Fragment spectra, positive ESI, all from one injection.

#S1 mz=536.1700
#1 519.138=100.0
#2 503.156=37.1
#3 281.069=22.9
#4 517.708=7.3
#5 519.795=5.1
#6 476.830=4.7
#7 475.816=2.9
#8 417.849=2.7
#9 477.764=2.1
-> Likely siloxane background ion. A better scan would help confirm this. Observed at 5381 s.

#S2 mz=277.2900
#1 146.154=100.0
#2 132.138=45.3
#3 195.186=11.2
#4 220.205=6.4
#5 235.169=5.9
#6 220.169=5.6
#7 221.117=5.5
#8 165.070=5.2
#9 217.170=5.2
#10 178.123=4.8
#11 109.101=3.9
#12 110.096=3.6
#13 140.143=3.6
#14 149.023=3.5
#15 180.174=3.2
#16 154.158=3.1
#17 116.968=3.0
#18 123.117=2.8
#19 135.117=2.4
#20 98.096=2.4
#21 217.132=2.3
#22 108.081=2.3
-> Formula: undetermined. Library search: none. Observed at 5383 s.

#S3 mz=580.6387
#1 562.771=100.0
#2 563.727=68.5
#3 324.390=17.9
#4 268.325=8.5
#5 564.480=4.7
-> Best ion formula, uncertain: C39H82NO+. Observed at 5389 s.

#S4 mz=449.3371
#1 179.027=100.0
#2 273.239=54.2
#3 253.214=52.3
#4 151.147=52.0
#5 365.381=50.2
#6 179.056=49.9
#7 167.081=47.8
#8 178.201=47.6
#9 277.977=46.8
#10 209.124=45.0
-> Best ion formula, uncertain: C26H45N2O4+. A better scan would help confirm this. Observed at 5393 s.

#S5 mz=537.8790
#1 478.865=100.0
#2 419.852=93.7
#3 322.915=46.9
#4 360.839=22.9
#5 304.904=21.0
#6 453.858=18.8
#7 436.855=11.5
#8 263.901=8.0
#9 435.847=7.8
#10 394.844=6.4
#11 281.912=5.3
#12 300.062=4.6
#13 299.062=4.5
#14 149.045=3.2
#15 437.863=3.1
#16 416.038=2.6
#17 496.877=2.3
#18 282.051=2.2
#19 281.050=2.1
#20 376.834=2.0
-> Likely inorganic or metal-containing ion. Observed at 5393 s.

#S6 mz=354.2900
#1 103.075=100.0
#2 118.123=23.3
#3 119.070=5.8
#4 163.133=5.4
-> By mass alone: 119.070 C5H11O3+, 118.123 C6H16NO+. Formula: undetermined. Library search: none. Observed at 5394 s.

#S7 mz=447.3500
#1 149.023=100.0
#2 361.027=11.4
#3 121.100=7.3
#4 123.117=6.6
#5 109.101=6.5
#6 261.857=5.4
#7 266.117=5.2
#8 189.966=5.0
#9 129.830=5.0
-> By mass alone: 123.117 C9H15+, 109.101 C8H13+. Candidate ion formulas, none certain: C25H51O4S+ 0.21. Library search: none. Observed at 5395 s.

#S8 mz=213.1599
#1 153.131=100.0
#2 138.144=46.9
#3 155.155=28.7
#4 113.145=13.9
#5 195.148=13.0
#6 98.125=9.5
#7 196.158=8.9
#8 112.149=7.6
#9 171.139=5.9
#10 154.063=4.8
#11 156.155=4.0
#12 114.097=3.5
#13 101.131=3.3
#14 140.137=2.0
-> Composition C11H21N2O2+; not identified further. A better scan would help confirm this. Much of the strong signal is not assigned to this ion. Observed at 5399 s.

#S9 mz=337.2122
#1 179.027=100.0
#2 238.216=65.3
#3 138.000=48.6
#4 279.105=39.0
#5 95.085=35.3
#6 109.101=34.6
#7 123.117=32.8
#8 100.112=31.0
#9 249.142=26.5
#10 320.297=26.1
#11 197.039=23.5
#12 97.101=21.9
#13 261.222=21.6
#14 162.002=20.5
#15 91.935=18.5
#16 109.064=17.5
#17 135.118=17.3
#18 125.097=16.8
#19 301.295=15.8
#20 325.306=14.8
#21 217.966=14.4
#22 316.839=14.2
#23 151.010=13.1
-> By mass alone: 123.117 C9H15+, 109.101 C8H13+, 100.112 C6H14N+, 97.101 C7H13+, 95.085 C7H11+. Formula: undetermined. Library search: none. Observed at 5399 s.

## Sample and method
Organism or sample type: Homo sapiens
MS platform: LTQ Orbitrap Velos
Time: 0 h
Material: primary human airway epithelial cells
Treatment: mock infection
Method: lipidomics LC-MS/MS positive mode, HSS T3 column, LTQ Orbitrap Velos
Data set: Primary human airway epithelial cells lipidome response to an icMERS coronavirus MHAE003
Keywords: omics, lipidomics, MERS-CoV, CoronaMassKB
